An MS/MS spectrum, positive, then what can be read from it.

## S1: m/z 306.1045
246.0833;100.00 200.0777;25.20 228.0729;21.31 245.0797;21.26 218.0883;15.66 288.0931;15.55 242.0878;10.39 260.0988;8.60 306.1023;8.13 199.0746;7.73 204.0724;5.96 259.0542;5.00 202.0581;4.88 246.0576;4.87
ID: Tentative composition C16H17O6+. What was isolated is the M+1 isotope of that ion. Retention time: 28.7 min.

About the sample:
Source: Streptomyces coelicolor
MS platform: Diones UltiMate 3000
Preparation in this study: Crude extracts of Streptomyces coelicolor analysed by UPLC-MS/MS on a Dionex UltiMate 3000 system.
Dataset: Streptomyces data August 2019
MassIVE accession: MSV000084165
